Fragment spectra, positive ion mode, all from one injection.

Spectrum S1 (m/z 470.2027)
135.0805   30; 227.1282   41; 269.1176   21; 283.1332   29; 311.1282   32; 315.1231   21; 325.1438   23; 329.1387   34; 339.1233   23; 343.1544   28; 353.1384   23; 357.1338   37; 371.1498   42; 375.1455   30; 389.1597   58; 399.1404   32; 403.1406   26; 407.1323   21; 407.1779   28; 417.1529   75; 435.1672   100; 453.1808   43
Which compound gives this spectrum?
The ion is C22H32NO10+. (p = 0.99). Retention 4.9 min.
Peaks: 407.1779 = C17H29NO10+• | 389.1597 = C21H25O7+ loss of CH7NO3 | 371.1498 = C21H23O6+ loss of CH9NO4 | 357.1338 = C20H21O6+ loss of C2H11NO4 | 353.1384 = C21H21O5+ loss of CH11NO5 | 343.1544 = C20H23O5+ loss of C2H9NO5 | 339.1233 = C20H19O5+ loss of C2H13NO5 | 329.1387 = C19H21O5+ loss of C3H11NO5 | 325.1438 = C20H21O4+ loss of C2H11NO6 | 311.1282 = C19H19O4+ loss of C3H13NO6 | 227.1282 = C12H19O4+ | 135.0805 = C9H11O+

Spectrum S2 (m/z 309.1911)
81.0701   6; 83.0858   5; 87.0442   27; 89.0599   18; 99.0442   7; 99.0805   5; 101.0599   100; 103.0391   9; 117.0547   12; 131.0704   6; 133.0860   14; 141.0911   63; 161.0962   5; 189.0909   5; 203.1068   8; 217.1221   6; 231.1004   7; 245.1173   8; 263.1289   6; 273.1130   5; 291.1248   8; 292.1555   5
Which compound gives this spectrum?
C14H29O7+; most likely C14H28O7 as [M+H]+. No structure assigned. (p = 0.84). Retention 5.0 min.
Peaks: 161.0962 = C11H13O+ loss of C3H16O6 | 141.0911 = C8H13O2+ loss of C6H16O5 | 133.0860 = C6H13O3+ loss of C8H16O4 | 131.0704 = C6H11O3+ loss of C8H18O4 | 117.0547 = C5H9O3+ loss of C9H20O4 | 103.0391 = C4H7O3+ | 101.0599 = C5H9O2+ | 99.0805 = C6H11O+ | 99.0442 = C5H7O2+ | 89.0599 = C4H9O2+ | 87.0442 = C4H7O2+ | 83.0858 = C6H11+ | 81.0701 = C6H9+

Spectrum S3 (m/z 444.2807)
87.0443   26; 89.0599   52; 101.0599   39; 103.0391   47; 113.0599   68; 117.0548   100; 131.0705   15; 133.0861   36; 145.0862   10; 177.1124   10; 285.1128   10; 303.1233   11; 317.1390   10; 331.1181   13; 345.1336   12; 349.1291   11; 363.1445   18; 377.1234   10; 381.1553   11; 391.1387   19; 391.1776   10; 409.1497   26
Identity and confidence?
[M+NH4]+ of C19H38O10; a weak lead is CCOC(=O)CCOCCOCCOCCOCCOCCOCCOCCO or something close to it. (p = 0.50). Retention 5.0 min.
Ranked candidates for C19H38O10 [M+NH4]+: CCOC(=O)CCOCCOCCOCCOCCOCCOCCOCCO (0.22) | COCCOCCOCCOCCOCCOCCOCCOCCC(=O)OC (0.03) | other (0.75)
Peaks: 177.1124 = C8H17O4+ | 145.0862 = C7H13O3+ | 133.0861 = C6H13O3+ | 131.0705 = C6H11O3+ | 117.0548 = C5H9O3+ | 113.0599 = C6H9O2+ | 103.0391 = C4H7O3+ | 101.0599 = C5H9O2+ | 89.0599 = C4H9O2+ | 87.0443 = C4H7O2+

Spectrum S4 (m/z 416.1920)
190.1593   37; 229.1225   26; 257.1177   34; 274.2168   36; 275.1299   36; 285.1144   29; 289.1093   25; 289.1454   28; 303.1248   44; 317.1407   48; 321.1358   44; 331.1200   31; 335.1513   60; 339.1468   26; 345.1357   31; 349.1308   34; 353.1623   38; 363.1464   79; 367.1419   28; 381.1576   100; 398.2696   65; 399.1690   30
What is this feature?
The ion is C19H30NO9+. Another ion of the same compound would help confirm this. Retention 5.1 min.

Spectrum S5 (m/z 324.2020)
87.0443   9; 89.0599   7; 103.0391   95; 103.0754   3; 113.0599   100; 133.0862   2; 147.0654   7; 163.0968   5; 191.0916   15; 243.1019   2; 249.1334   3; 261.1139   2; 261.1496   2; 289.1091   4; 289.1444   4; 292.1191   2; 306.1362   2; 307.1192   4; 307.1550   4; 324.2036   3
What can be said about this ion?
Tentative formulas, best first: C14H30NO7+ 0.72. If right, neutral C14H26O7, [M+NH4]+. Assuming C14H30NO7+: main product ions: 191.0916 C8H15O5+, 163.0968 C7H15O4+, 147.0654 C6H11O4+, 113.0599 C6H9O2+, 103.0391 C4H7O3+, 89.0599 C4H9O2+, 87.0443 C4H7O2+. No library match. Retention 5.1 min.

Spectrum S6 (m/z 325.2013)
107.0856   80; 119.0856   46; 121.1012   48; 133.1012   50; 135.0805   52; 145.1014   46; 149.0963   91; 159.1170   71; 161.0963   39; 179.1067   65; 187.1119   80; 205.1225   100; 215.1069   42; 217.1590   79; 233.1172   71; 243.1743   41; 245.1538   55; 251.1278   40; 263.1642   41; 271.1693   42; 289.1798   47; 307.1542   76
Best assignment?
C18H29O5+; most likely C18H28O5 as [M+H]+. No structure assigned. (p = 0.82). Retention 5.4 min.
Peaks: 289.1798 = C18H25O3+ loss of 2 H2O | 271.1693 = C18H23O2+ loss of 3 H2O | 263.1642 = C16H23O3+ loss of C2H6O2 | 251.1278 = C14H19O4+ loss of C4H10O | 245.1538 = C16H21O2+ loss of C2H8O3 | 243.1743 = C17H23O+ loss of CH6O4 | 217.1590 = C15H21O+ loss of C3H8O4 | 205.1225 = C13H17O2+ loss of C5H12O3 | 179.1067 = C11H15O2+ loss of C7H14O3 | 161.0963 = C11H13O+ loss of C7H16O4 | 159.1170 = C12H15+ loss of C6H14O5 | 149.0963 = C10H13O+ loss of C8H16O4 | 145.1014 = C11H13+ loss of C7H16O5 | 135.0805 = C9H11O+ loss of C9H18O4 | 133.1012 = C10H13+ loss of C8H16O5 | 121.1012 = C9H13+ | 119.0856 = C9H11+ | 107.0856 = C8H11+

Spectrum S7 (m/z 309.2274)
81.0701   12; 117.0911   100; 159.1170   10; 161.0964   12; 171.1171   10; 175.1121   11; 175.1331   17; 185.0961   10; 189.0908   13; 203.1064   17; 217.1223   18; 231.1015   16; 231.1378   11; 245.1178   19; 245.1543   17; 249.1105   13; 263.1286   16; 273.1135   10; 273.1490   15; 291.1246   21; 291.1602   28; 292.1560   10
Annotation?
C15H33O6+; most likely C15H32O6 as [M+H]+. No structure assigned. Much of the strong signal is not assigned to this ion. Retention 5.4 min.

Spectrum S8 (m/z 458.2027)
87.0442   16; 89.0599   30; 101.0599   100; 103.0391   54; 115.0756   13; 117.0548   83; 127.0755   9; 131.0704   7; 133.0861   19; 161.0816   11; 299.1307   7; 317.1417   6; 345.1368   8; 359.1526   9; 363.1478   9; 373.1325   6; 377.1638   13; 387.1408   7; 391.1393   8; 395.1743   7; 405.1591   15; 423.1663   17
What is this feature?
C21H32NO10+; most likely C21H28O10 as [M+NH4]+. No structure assigned. A better scan would help confirm this. (p = 0.92). Retention 5.4 min.
Peaks: 423.1663 = C21H27O9+ loss of H2O + NH3 | 391.1393 = C20H23O8+ loss of CH9NO2 | 161.0816 = C7H13O4+ | 133.0861 = C6H13O3+ | 131.0704 = C6H11O3+ | 127.0755 = C7H11O2+ | 117.0548 = C5H9O3+ | 115.0756 = C6H11O2+ | 103.0391 = C4H7O3+ | 101.0599 = C5H9O2+ | 89.0599 = C4H9O2+ | 87.0442 = C4H7O2+

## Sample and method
Source given for the study: Ocean Environmental Samples
Instrument: Q Exactive
Study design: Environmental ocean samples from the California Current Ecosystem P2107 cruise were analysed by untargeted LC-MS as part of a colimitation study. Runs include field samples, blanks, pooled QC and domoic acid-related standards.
Sample: method: Q Exactive
Study: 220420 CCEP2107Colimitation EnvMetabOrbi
